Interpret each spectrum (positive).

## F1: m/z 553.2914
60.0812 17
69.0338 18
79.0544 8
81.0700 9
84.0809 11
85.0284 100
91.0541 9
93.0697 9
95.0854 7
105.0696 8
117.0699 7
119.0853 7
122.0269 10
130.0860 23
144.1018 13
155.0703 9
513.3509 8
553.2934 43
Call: Small ions: 119.0853 C9H11+, 117.0699 C9H9+, 105.0696 C8H9+, 95.0854 C7H11+, 93.0697 C7H9+, 91.0541 C7H7+, 85.0284 C4H5O2+, 84.0809 C5H10N+, 81.0700 C6H9+, 79.0544 C6H7+, 69.0338 C4H5O+, 60.0812 C3H10N+. Eluted at 4.1 min.

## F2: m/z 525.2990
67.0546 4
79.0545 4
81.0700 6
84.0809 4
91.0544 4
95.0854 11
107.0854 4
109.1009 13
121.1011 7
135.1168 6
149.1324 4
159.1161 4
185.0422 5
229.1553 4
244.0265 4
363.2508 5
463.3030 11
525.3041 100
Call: Formula candidates: C27H45N2O6S+ 0.21. Small ions: 159.1161 C12H15+, 149.1324 C11H17+, 135.1168 C10H15+, 121.1011 C9H13+, 109.1009 C8H13+, 107.0854 C8H11+, 95.0854 C7H11+, 91.0544 C7H7+, 84.0809 C5H10N+, 81.0700 C6H9+, 79.0545 C6H7+, 67.0546 C5H7+. Eluted at 4.1 min.

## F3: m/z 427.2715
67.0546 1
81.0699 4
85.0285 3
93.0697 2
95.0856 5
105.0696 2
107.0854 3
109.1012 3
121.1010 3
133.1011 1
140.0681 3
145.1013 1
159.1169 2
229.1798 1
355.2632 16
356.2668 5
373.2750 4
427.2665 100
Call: Small ions: 159.1169 C12H15+, 145.1013 C11H13+, 133.1011 C10H13+, 121.1010 C9H13+, 109.1012 C8H13+, 107.0854 C8H11+, 105.0696 C8H9+, 95.0856 C7H11+, 93.0697 C7H9+, 85.0285 C4H5O2+, 81.0699 C6H9+, 67.0546 C5H7+. Eluted at 4.0 min.

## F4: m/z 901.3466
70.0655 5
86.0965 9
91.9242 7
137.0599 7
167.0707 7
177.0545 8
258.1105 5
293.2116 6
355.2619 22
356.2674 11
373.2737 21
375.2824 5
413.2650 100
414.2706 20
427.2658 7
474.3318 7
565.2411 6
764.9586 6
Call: Small ions: 86.0965 C5H12N+, 70.0655 C4H8N+. Eluted at 3.7 min.

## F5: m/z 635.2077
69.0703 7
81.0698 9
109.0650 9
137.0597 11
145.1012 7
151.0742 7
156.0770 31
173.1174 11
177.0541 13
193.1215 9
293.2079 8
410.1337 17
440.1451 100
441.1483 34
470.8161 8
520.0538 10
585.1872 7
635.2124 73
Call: C32H36NaO12+; most likely C32H36O12 as [M+Na]+. No structure assigned. Likely class: Furanoid lignans. A better scan would help confirm this. (p = 0.90). Eluted at 3.7 min.
Structure candidates for C32H36O12 [M+Na]+, most likely first: COc1cc(C(=O)C(CO)Oc2c(OC)cc(C3OCC4C(c5cc(OC)c(O)c(OC)c5)OCC34)cc2OC)ccc1O (in silico) (14%); none of these (86%)
Assigned peaks: 635.2124 C32H36NaO12+ (precursor); 193.1215 C12H17O2+; 177.0541 C10H9O3+; 173.1174 C9H17O3+; 151.0742 C9H11O2+; 145.1012 C11H13+; 137.0597 C8H9O2+; 109.0650 C7H9O+; 81.0698 C6H9+; 69.0703 C5H9+

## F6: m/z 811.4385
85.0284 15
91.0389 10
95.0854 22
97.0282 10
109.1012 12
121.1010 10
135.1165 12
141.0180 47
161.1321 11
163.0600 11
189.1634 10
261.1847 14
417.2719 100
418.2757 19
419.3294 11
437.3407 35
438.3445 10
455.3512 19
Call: Small ions: 161.1321 C12H17+, 135.1165 C10H15+, 121.1010 C9H13+, 109.1012 C8H13+, 95.0854 C7H11+, 91.0389 C3H7O3+, 85.0284 C4H5O2+. Eluted at 3.8 min.

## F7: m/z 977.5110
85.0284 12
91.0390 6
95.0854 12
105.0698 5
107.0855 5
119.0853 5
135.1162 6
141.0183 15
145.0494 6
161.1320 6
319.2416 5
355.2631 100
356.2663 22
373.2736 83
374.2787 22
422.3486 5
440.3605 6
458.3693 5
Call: Small ions: 161.1320 C12H17+, 135.1162 C10H15+, 119.0853 C9H11+, 95.0854 C7H11+, 91.0390 C3H7O3+, 85.0284 C4H5O2+. Eluted at 3.8 min.

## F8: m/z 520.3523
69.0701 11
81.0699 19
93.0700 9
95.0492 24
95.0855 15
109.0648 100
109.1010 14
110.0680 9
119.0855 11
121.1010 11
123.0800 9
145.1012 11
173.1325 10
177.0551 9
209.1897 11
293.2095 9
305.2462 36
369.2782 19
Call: Formula candidates: C32H46N3O3+ 0.11. Small ions: 173.1325 C13H17+, 145.1012 C11H13+, 121.1010 C9H13+, 119.0855 C9H11+, 109.1010 C8H13+, 95.0855 C7H11+, 95.0492 C6H7O+, 93.0700 C7H9+, 81.0699 C6H9+, 69.0701 C5H9+. Eluted at 4.0 min.

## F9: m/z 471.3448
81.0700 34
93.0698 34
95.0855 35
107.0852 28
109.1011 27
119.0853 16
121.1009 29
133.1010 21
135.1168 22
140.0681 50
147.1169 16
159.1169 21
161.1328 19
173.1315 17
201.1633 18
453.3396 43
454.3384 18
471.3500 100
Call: Small ions: 161.1328 C12H17+, 159.1169 C12H15+, 147.1169 C11H15+, 135.1168 C10H15+, 133.1010 C10H13+, 121.1009 C9H13+, 119.0853 C9H11+, 109.1011 C8H13+, 107.0852 C8H11+, 95.0855 C7H11+, 93.0698 C7H9+, 81.0700 C6H9+. Eluted at 4.2 min.

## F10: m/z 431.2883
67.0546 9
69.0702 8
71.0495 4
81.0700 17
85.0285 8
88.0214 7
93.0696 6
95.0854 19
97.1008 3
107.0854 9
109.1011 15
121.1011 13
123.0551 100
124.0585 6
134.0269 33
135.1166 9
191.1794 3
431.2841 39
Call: Small ions: 135.1166 C10H15+, 121.1011 C9H13+, 109.1011 C8H13+, 107.0854 C8H11+, 95.0854 C7H11+, 93.0696 C7H9+, 85.0285 C4H5O2+, 81.0700 C6H9+, 69.0702 C5H9+, 67.0546 C5H7+. Eluted at 4.1 min.

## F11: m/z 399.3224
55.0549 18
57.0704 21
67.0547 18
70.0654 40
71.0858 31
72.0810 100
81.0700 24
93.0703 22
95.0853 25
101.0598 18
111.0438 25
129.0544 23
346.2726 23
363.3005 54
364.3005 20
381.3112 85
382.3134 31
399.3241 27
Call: C22H43N2O4+; most likely C22H42N2O4 as [M+H]+. No structure assigned. (p = 0.90). Eluted at 3.5 min.
Assigned peaks: 399.3241 C22H43N2O4+ (precursor); 381.3112 C22H41N2O3+ loss of H2O; 363.3005 C22H39N2O2+ loss of 2 H2O; 346.2726 C22H36NO2+ loss of 2 H2O + NH3; 129.0544 C6H9O3+; 111.0438 C6H7O2+; 101.0598 C5H9O2+; 95.0853 C7H11+; 93.0703 C7H9+; 81.0700 C6H9+; 72.0810 C4H10N+; 71.0858 C5H11+; 70.0654 C4H8N+; 67.0547 C5H7+; 57.0704 C4H9+; 55.0549 C4H7+

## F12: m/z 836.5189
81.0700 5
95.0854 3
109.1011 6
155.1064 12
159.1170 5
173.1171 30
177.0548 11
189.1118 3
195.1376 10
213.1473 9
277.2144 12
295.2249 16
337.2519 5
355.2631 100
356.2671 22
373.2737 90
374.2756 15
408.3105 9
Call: Small ions: 159.1170 C12H15+, 109.1011 C8H13+, 81.0700 C6H9+. Eluted at 3.8 min.

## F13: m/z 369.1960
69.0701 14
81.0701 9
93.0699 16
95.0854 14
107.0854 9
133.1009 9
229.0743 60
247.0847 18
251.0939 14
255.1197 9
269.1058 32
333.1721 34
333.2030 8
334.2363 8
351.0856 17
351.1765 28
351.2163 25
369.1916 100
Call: Small ions: 133.1009 C10H13+, 107.0854 C8H11+, 95.0854 C7H11+, 93.0699 C7H9+, 81.0701 C6H9+, 69.0701 C5H9+. Eluted at 3.8 min.

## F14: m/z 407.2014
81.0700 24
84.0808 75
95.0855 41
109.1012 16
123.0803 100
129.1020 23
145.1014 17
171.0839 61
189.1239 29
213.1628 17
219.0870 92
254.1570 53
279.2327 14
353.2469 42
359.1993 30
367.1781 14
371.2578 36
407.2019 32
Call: C18H35N2O4S2+; most likely C18H34N2O4S2 as [M+H]+. No structure assigned. (p = 0.76). Eluted at 3.6 min.
Assigned peaks: 407.2019 C18H35N2O4S2+ (precursor); 359.1993 C17H31N2O4S+ loss of CH4S; 254.1570 C14H24NOS+ loss of C4H11NO3S; 219.0870 C10H19OS2+ loss of C8H16N2O3; 213.1628 C16H21+ loss of C2H14N2O4S2; 189.1239 C8H17N2O3+; 171.0839 C9H15OS+; 145.1014 C11H13+; 129.1020 C6H13N2O+; 123.0803 C8H11O+; 109.1012 C8H13+; 95.0855 C7H11+; 84.0808 C5H10N+; 81.0700 C6H9+

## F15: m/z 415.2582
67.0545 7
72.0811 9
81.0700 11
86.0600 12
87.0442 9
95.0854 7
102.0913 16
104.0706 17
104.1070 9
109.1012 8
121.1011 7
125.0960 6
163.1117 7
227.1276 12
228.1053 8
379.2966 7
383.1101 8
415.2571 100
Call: Ion formula probably C24H35N2O4+. A better scan would help confirm this. (p = 0.74). Eluted at 3.6 min.
Assigned peaks: 415.2571 C24H35N2O4+ (precursor); 227.1276 C12H19O4+ loss of C12H16N2; 163.1117 C11H15O+; 125.0960 C8H13O+; 121.1011 C9H13+; 109.1012 C8H13+; 104.1070 C5H14NO+; 104.0706 C4H10NO2+; 102.0913 C5H12NO+; 95.0854 C7H11+; 87.0442 C4H7O2+; 86.0600 C4H8NO+; 81.0700 C6H9+; 72.0811 C4H10N+; 67.0545 C5H7+

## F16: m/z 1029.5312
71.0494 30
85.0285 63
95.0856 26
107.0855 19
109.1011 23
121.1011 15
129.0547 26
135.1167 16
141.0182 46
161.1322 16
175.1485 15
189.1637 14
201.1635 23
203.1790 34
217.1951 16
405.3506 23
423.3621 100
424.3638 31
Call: [M+H]+ of C51H80O21; probably Pisumsaponin I, CC1OC(OC2C(OC3C(OC4CCC5(C)C(CCC6(C)C5CC=C5C7CC(C)(C)CC(OC(=O)CC(=O)O)C7(C)CCC56C)C4(C)CO)OC(C(=O)O)C(O)C3O)OC(CO)C(O)C2O)C(O)C(O)C1O or a near isomer. (p = 0.74). Eluted at 4.2 min.
Structure candidates for C51H80O21 [M+H]+, most likely first: Pisumsaponin I, CC1OC(OC2C(OC3C(OC4CCC5(C)C(CCC6(C)C5CC=C5C7CC(C)(C)CC(OC(=O)CC(=O)O)C7(C)CCC56C)C4(C)CO)OC(C(=O)O)C(O)C3O)OC(CO)C(O)C2O)C(O)C(O)C1O (10%); none of these (90%)
Assigned peaks: 423.3621 C30H47O+; 405.3506 C30H45+; 217.1951 C16H25+; 203.1790 C15H23+; 201.1635 C15H21+; 189.1637 C14H21+; 175.1485 C13H19+; 161.1322 C12H17+; 141.0182 C6H5O4+; 135.1167 C10H15+; 129.0547 C6H9O3+; 121.1011 C9H13+; 109.1011 C8H13+; 107.0855 C8H11+; 95.0856 C7H11+; 85.0285 C4H5O2+; 71.0494 C4H7O+

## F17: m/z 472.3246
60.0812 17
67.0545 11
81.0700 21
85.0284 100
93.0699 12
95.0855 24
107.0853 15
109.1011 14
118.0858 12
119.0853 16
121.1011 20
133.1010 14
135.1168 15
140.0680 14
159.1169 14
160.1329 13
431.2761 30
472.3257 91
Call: A weak lead: CAR 18:2;O3, C25H45NO7, [M+H]+. (p = 0.73). Eluted at 4.0 min.
Assigned peaks: 472.3257 C25H46NO7+ (precursor); 160.1329 C8H18NO2+; 159.1169 C12H15+; 135.1168 C10H15+; 133.1010 C10H13+; 121.1011 C9H13+; 119.0853 C9H11+; 118.0858 C5H12NO2+; 109.1011 C8H13+; 107.0853 C8H11+; 95.0855 C7H11+; 93.0699 C7H9+; 85.0284 C4H5O2+; 81.0700 C6H9+; 67.0545 C5H7+; 60.0812 C3H10N+

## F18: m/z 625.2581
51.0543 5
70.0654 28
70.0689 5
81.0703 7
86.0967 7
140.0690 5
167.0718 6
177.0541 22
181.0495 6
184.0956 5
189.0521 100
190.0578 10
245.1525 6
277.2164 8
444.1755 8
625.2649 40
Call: Small ions: 86.0967 C5H12N+, 81.0703 C6H9+, 70.0654 C4H8N+. Eluted at 3.5 min.

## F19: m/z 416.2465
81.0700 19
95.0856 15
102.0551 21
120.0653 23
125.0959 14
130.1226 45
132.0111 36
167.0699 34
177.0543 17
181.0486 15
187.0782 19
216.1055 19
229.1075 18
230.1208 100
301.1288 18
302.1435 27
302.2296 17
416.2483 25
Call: Ion formula probably C21H38NO5S+. A better scan would help confirm this. (p = 0.57). Eluted at 3.9 min.
Assigned peaks: 416.2483 C21H38NO5S+ (precursor); 302.1435 C14H24NO4S+ loss of C7H14O; 230.1208 C11H20NO2S+ loss of C10H18O3; 229.1075 C11H17O5+ loss of C10H21NS; 216.1055 C10H18NO2S+; 187.0782 C9H15O2S+; 181.0486 C9H9O4+; 177.0543 C10H9O3+; 167.0699 C9H11O3+; 132.0111 C4H6NO2S+; 130.1226 C7H16NO+; 125.0959 C8H13O+; 120.0653 C4H10NO3+; 102.0551 C4H8NO2+; 95.0856 C7H11+; 81.0700 C6H9+

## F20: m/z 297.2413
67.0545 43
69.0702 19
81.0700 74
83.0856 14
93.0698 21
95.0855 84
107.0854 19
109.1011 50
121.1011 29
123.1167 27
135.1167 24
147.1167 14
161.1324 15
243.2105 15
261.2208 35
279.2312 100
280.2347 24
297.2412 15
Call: A weak lead: FA 18:1;O2, C18H34O4, [M+H-H2O]+. (p = 0.55). Eluted at 3.7 min.
Assigned peaks: 297.2412 C18H33O3+ (precursor); 279.2312 C18H31O2+ loss of H2O; 261.2208 C18H29O+ loss of 2 H2O; 243.2105 C18H27+ loss of 3 H2O; 161.1324 C12H17+ loss of C6H16O3; 147.1167 C11H15+ loss of C7H18O3; 135.1167 C10H15+ loss of C8H18O3; 123.1167 C9H15+ loss of C9H18O3; 121.1011 C9H13+ loss of C9H20O3; 109.1011 C8H13+ loss of C10H20O3; 107.0854 C8H11+ loss of C10H22O3; 95.0855 C7H11+; 93.0698 C7H9+; 83.0856 C6H11+; 81.0700 C6H9+; 69.0702 C5H9+; 67.0545 C5H7+

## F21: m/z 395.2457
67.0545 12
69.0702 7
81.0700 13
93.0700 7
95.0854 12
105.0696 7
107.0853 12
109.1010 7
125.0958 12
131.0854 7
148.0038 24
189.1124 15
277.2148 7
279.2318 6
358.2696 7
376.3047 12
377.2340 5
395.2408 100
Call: Precursor loses H2O to 377.2340. Small ions: 131.0854 C10H11+, 109.1010 C8H13+, 107.0853 C8H11+, 105.0696 C8H9+, 95.0854 C7H11+, 93.0700 C7H9+, 81.0700 C6H9+, 69.0702 C5H9+, 67.0545 C5H7+. Eluted at 4.0 min.

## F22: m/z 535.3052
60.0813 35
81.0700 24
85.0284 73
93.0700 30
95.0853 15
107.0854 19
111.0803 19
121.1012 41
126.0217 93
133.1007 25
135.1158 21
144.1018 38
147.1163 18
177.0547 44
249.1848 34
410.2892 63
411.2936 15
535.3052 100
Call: C25H47N2O8S+; most likely C25H46N2O8S as [M+H]+. No structure assigned. (p = 0.82). Eluted at 3.6 min.
Structure candidates for C25H46N2O8S [M+H]+, most likely first: C[N+](C)(C)CC(CC(=O)[O-])OC(=O)CCCCCCCC=CCCCCCC(=O)NCCS(=O)(=O)O (in silico) (18%); none of these (82%)
Assigned peaks: 535.3052 C25H47N2O8S+ (precursor); 410.2892 C23H40NO5+ loss of C2H7NO3S; 249.1848 C16H25O2+; 177.0547 C10H9O3+; 147.1163 C11H15+; 144.1018 C7H14NO2+; 135.1158 C10H15+; 133.1007 C10H13+; 126.0217 C2H8NO3S+; 121.1012 C9H13+; 111.0803 C7H11O+; 107.0854 C8H11+; 95.0853 C7H11+; 93.0700 C7H9+; 85.0284 C4H5O2+; 81.0700 C6H9+; 60.0813 C3H10N+

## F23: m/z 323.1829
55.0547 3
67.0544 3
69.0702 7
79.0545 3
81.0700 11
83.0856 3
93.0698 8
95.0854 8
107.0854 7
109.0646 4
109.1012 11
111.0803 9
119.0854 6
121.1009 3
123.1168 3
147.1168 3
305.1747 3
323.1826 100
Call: C16H28NaO5+; most likely C16H28O5 as [M+Na]+. No structure assigned. This ion alone may not settle the call. (p = 0.77). Eluted at 4.0 min.
Assigned peaks: 323.1826 C16H28NaO5+ (precursor); 147.1168 C11H15+ loss of C5H13NaO5; 123.1168 C9H15+; 121.1009 C9H13+; 119.0854 C9H11+; 111.0803 C7H11O+; 109.1012 C8H13+; 109.0646 C7H9O+; 107.0854 C8H11+; 95.0854 C7H11+; 93.0698 C7H9+; 83.0856 C6H11+; 81.0700 C6H9+; 79.0545 C6H7+; 69.0702 C5H9+; 67.0544 C5H7+; 55.0547 C4H7+

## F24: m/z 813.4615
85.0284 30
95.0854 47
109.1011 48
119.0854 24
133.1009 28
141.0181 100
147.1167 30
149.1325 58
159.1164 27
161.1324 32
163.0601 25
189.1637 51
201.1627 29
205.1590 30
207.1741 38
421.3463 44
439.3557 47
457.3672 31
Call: [M+H]+ of C42H68O15; a weak lead is Kudzusaponin SA1, CC1(C)CC2C3=CCC4C5(C)CCC(OC6OC(C(=O)O)C(O)C(O)C6OC6OC(CO)C(O)C(O)C6O)C(C)(CO)C5CCC4(C)C3(C)CCC2(C)C(O)C1O or something close to it. (p = 0.52). Eluted at 3.6 min.
Structure candidates for C42H68O15 [M+H]+, most likely first: Kudzusaponin SA1, CC1(C)CC2C3=CCC4C5(C)CCC(OC6OC(C(=O)O)C(O)C(O)C6OC6OC(CO)C(O)C(O)C6O)C(C)(CO)C5CCC4(C)C3(C)CCC2(C)C(O)C1O (11%); none of these (89%)
Assigned peaks: 457.3672 C30H49O3+; 439.3557 C30H47O2+; 421.3463 C30H45O+; 207.1741 C14H23O+; 205.1590 C14H21O+; 201.1627 C15H21+; 189.1637 C14H21+; 163.0601 C6H11O5+; 161.1324 C12H17+; 159.1164 C12H15+; 149.1325 C11H17+; 147.1167 C11H15+; 141.0181 C6H5O4+; 133.1009 C10H13+; 119.0854 C9H11+; 109.1011 C8H13+; 95.0854 C7H11+; 85.0284 C4H5O2+

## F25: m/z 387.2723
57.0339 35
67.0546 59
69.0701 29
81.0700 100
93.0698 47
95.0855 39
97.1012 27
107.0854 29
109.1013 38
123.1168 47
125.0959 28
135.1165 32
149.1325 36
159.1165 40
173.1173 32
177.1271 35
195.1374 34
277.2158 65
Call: C21H39O6+; most likely C21H38O6 as [M+H]+. No structure assigned. (p = 0.72). Eluted at 3.7 min.
Assigned peaks: 277.2158 C18H29O2+ loss of C3H10O4; 195.1374 C12H19O2+ loss of C9H20O4; 177.1271 C12H17O+; 173.1173 C9H17O3+; 159.1165 C12H15+; 149.1325 C11H17+; 135.1165 C10H15+; 125.0959 C8H13O+; 123.1168 C9H15+; 109.1013 C8H13+; 107.0854 C8H11+; 97.1012 C7H13+; 95.0855 C7H11+; 93.0698 C7H9+; 81.0700 C6H9+; 69.0701 C5H9+; 67.0546 C5H7+; 57.0339 C3H5O+

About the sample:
Organism or sample type: Mus musculus
MS platform: Q Exactive
Study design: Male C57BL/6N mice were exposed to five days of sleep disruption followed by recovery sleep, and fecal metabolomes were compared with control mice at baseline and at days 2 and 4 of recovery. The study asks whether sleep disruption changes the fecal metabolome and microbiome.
Method: C18 UHPLC, Q Exactive, positive mode
Strain: C57BL/6N
Material: feces
Study: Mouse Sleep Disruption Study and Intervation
Tags: Sleep Disruption
